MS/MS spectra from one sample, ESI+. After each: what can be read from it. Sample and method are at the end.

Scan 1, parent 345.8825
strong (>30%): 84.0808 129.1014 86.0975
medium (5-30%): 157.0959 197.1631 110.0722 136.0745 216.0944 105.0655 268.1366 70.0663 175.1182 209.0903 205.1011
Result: Low-mass fragments fit 105.0655 C3H9N2O2+, 84.0808 C5H10N+. Eluted at 2.4 min.

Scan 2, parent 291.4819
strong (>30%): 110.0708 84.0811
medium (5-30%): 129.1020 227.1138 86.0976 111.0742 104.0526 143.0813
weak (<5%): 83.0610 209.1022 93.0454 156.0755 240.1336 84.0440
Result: Low-mass fragments fit 84.0811 C5H10N+. Eluted at 2.5 min.

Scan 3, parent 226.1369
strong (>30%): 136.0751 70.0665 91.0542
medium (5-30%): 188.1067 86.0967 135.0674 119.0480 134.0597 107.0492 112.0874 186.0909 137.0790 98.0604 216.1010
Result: Low-mass fragments fit 91.0542 C7H7+, 86.0967 C5H12N+. Eluted at 2.6 min.

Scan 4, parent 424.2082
strong (>30%): 136.0753 [C8H10NO+]
medium (5-30%): 249.1594 [C14H21N2O2+] 86.0971 [C5H12N+] 137.0795 148.0606 [C5H10NO4+] 261.1453 [C11H21N2O5+] 217.1187 [C9H17N2O4+]
weak (<5%): 314.1675 250.1591 183.1479 262.1486 130.0478
Result: [M+H]+ of C20H29N3O7; a weak lead is Tyr-Ile-Glu, CCC(C)C(NC(=O)C(N)Cc1ccc(O)cc1)C(=O)NC(CCC(=O)O)C(=O)O or something close to it. Eluted at 2.6 min.
Structure candidates for C20H29N3O7 [M+H]+, most likely first: Tyr-Leu-Glu, CC(C)CC(NC(=O)C(N)Cc1ccc(O)cc1)C(=O)NC(CCC(=O)O)C(=O)O, p=30%; Tyr-Ile-Glu, CCC(C)C(NC(=O)C(N)Cc1ccc(O)cc1)C(=O)NC(CCC(=O)O)C(=O)O, p=5%; not listed, p=65%

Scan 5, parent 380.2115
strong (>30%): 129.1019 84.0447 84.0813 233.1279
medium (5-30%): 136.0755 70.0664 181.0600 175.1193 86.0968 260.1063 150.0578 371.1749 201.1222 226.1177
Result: Low-mass fragments fit 136.0755 C8H10NO+, 86.0968 C5H12N+, 84.0813 C5H10N+, 84.0447 C4H6NO+. Eluted at 2.6 min.

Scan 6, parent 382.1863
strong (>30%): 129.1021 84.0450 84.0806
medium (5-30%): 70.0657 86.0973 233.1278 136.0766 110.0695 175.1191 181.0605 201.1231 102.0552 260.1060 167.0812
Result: Low-mass fragments fit 129.1021 C6H13N2O+, 102.0552 C4H8NO2+, 84.0806 C5H10N+, 84.0450 C4H6NO+, 70.0657 C4H8N+. Eluted at 2.7 min.

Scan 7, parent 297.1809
strong (>30%): 136.0755 [C8H10NO+]
medium (5-30%): 119.0490 [C8H7O+] 91.0553 137.0797
weak (<5%): 118.0664 110.0685 70.0658 86.0967 231.1265 122.0657
Result: Ion C15H25N2O4+, likely [M+H]+ of C15H24N2O4; structure open. Eluted at 2.9 min.

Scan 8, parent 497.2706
strong (>30%): 230.1124 [C9H16N3O4+] 155.0815 [C7H11N2O2+]
medium (5-30%): 127.0857 [C6H11N2O+] 231.1163 213.0863 [C9H13N2O4+] 70.0670 240.1740 [C17H22N+] 156.0863 133.0609 [C4H9N2O3+] 383.1604 268.1632 232.1166 250.1528
Result: [M+H]+ of C22H36N6O7; a weak lead is CCC(C)C(NC(=O)C1CCCN1C(=O)CN)C(=O)N1CCCC1C(=O)NC(CC(N)=O)C(=O)O or something close to it. Class: Polypeptides. Eluted at 3.0 min.
Structure candidates for C22H36N6O7 [M+H]+, most likely first: CCC(C)C(NC(=O)C1CCCN1C(=O)CN)C(=O)N1CCCC1C(=O)NC(CC(N)=O)C(=O)O, p=30%; CC(C)CC(NC(=O)C1CCCN1C(=O)CN)C(=O)N1CCCC1C(=O)NC(CC(N)=O)C(=O)O (in silico), p=10%; not listed, p=60%

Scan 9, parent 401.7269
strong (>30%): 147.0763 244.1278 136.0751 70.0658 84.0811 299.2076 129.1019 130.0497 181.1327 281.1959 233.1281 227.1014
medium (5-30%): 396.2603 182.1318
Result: Low-mass fragments fit 147.0763 C5H11N2O3+, 130.0497 C5H8NO3+, 84.0811 C5H10N+, 70.0658 C4H8N+. Eluted at 3.0 min.

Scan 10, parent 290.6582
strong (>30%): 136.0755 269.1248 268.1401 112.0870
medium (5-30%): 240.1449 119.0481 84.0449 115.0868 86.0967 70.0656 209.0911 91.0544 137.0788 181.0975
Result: Low-mass fragments fit 86.0967 C5H12N+, 84.0449 C4H6NO+, 70.0656 C4H8N+. Eluted at 3.0 min.

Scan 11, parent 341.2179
strong (>30%): 258.1449 [C11H20N3O4+] 169.1328 [C9H17N2O+] 226.1183 [C10H16N3O3+] 70.0663 257.1613 [C11H21N4O3+] 129.1030 [C6H13N2O+] 198.1241 [C9H16N3O2+] 115.0858 [C5H11N2O+] 86.0966 [C5H12N+]
medium (5-30%): 275.1689 130.0861 [C6H12NO2+] 240.1352 84.0821 110.0719 [C5H8N3+]
Result: Ion C16H29N4O4+, likely [M+H]+ of C16H28N4O4; structure open. Eluted at 3.0 min.

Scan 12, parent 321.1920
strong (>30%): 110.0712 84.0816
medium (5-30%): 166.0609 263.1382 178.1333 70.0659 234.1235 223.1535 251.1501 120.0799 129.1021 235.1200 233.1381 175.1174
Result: Low-mass fragments fit 129.1021 C6H13N2O+, 70.0659 C4H8N+. Eluted at 3.1 min.

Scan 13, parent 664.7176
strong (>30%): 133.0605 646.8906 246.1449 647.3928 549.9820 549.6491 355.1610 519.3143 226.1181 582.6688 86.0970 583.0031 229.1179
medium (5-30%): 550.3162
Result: Low-mass fragments fit 86.0970 C5H12N+. Eluted at 3.1 min.

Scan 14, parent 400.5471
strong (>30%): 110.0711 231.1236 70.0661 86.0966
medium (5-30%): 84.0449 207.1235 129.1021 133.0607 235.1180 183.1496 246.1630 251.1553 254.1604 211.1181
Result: Low-mass fragments fit 129.1021 C6H13N2O+, 110.0711 C5H8N3+, 86.0966 C5H12N+, 84.0449 C4H6NO+. Eluted at 3.1 min.

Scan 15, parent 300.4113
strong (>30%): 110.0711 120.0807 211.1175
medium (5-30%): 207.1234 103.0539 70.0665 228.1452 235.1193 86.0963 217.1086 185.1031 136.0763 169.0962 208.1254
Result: Low-mass fragments fit 86.0963 C5H12N+. Eluted at 3.1 min.

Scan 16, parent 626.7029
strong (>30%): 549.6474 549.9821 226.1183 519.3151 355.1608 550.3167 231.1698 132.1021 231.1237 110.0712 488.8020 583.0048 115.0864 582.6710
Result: Low-mass fragments fit 132.1021 C6H14NO2+, 115.0864 C5H11N2O+. Eluted at 3.2 min.

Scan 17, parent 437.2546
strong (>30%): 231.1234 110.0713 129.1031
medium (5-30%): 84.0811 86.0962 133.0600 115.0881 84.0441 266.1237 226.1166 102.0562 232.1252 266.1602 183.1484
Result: Low-mass fragments fit 86.0962 C5H12N+, 84.0811 C5H10N+, 84.0441 C4H6NO+. Eluted at 3.2 min.

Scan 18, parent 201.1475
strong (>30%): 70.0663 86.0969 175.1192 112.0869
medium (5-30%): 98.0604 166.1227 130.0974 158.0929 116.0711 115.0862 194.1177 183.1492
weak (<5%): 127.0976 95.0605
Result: No confident match or formula. Eluted at 3.2 min.

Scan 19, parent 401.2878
strong (>30%): 288.2039 136.0759 [C8H10NO+] 401.2875 [precursor] 110.0718 [C5H8N3+] 86.0966 [C5H12N+] 253.1680 [C14H23NO3+•] 231.1246 271.1769 [C12H23N4O3+] 269.1242
medium (5-30%): 70.0657 [C4H8N+] 175.1192 [C6H15N4O2+] 182.0810 [C9H12NO3+] 286.1521 [C11H20N5O4+] 165.0548 [C9H9O3+]
Result: [M+H]+ of C18H36N6O4; probably isoleucylleucylarginine, CCC(C)C(N)C(=O)NC(CC(C)C)C(=O)NC(CCCN=C(N)N)C(=O)O or a near isomer. Eluted at 3.3 min.
Structure candidates for C18H36N6O4 [M+H]+, most likely first: Ile-Arg-Ile, CCC(C)C(N)C(=O)NC(CCCN=C(N)N)C(=O)NC(C(=O)O)C(C)CC, p=21%; Ile-Arg-Leu, CCC(C)C(N)C(=O)NC(CCCN=C(N)N)C(=O)NC(CC(C)C)C(=O)O, p=13%; Leu-Arg-Ile, CCC(C)C(NC(=O)C(CCCN=C(N)N)NC(=O)C(N)CC(C)C)C(=O)O, p=5%; isoleucylleucylarginine, CCC(C)C(N)C(=O)NC(CC(C)C)C(=O)NC(CCCN=C(N)N)C(=O)O, p=5%; IIR, CCC(C)C(N)C(=O)NC(C(=O)NC(CCCN=C(N)N)C(=O)O)C(C)CC, p=4%; not listed, p=52%

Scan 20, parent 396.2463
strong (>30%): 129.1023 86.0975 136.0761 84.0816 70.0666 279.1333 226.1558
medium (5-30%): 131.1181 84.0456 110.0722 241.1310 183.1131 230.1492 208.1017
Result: Low-mass fragments fit 136.0761 C8H10NO+, 131.1181 C6H15N2O+, 129.1023 C6H13N2O+. Eluted at 3.3 min.

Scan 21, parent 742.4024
strong (>30%): 742.4020 [precursor] 496.2787 284.1252 383.1934 397.2094
medium (5-30%): 643.3328 468.2839 [C27H38N3O4+] 595.3488 369.2136 [C17H29N4O5+] 497.2822 197.1287 [C10H17N2O2+] 355.1981 [C16H27N4O5+] 169.1340 [C9H17N2O+] 398.2132
Result: [M+H]+ of C33H55N7O12; a weak lead is CCC(C)C(NC(=O)C(CCC(=O)O)NC(=O)CNC(=O)C1CCCN1C(=O)C(N)C(C)C)C(=O)NC(C(=O)NC(CCC(=O)O)C(=O)O)C(C)C or something close to it. Eluted at 3.3 min.
Structure candidates for C33H55N7O12 [M+H]+, most likely first: CCC(C)C(NC(=O)C(CCC(=O)O)NC(=O)CNC(=O)C1CCCN1C(=O)C(N)C(C)C)C(=O)NC(C(=O)NC(CCC(=O)O)C(=O)O)C(C)C, p=62%; CC(C)CC(NC(=O)C(CCC(=O)O)NC(=O)CNC(=O)C1CCCN1C(=O)C(N)C(C)C)C(=O)NC(C(=O)NC(CCC(=O)O)C(=O)O)C(C)C (in silico), p=3%; not listed, p=35%

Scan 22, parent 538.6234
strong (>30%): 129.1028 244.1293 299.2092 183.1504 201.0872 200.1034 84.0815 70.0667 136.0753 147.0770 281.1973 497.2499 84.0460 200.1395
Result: Low-mass fragments fit 129.1028 C6H13N2O+, 84.0815 C5H10N+. Eluted at 3.3 min.

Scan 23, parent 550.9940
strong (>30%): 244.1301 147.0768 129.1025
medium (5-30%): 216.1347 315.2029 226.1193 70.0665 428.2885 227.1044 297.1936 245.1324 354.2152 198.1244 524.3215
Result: Low-mass fragments fit 129.1025 C6H13N2O+. Eluted at 3.4 min.

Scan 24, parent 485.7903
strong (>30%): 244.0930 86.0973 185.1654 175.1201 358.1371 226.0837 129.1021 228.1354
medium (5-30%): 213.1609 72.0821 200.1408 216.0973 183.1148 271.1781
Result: Low-mass fragments fit 129.1021 C6H13N2O+. Eluted at 3.4 min.

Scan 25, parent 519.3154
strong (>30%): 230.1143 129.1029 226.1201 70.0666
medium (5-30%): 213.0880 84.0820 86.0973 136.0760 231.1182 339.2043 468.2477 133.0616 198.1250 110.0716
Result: Low-mass fragments fit 136.0760 C8H10NO+, 129.1029 C6H13N2O+. Eluted at 3.4 min.

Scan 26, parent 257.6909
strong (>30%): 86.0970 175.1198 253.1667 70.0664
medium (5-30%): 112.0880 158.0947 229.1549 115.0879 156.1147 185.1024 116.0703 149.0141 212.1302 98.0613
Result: No confident match or formula. Eluted at 3.5 min.

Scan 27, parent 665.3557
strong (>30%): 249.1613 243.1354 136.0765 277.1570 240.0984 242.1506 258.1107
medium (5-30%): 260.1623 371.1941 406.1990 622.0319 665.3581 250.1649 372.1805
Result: Formula candidates: C34H54N2O9P+ (89% of fragment height). Eluted at 3.6 min.

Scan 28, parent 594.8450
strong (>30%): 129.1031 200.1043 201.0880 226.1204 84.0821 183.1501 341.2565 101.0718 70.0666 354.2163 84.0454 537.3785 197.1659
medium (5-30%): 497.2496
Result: No confident match or formula. Eluted at 3.6 min.

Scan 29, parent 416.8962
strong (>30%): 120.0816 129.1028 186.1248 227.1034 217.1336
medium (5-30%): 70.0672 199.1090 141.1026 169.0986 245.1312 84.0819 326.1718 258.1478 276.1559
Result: Low-mass fragments fit 141.1026 C7H13N2O+, 129.1028 C6H13N2O+. Eluted at 3.6 min.

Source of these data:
Source given for the study: food metagenome
Instrument: maXis
Preparation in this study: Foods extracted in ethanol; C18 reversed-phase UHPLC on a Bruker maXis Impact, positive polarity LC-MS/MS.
Study design: Untargeted LC-MS/MS metabolomics of simple and complex foods extracted in ethanol, part of a global food survey (plate 1). Samples were run at different dilutions alongside solvent blanks and standard mixes.
This injection: extract: ethanol; dose: 10x dilution; material: food; method: C18 RP-UHPLC, positive mode, maXis Impact
Project: FOOD Project - Plate 1
Accession: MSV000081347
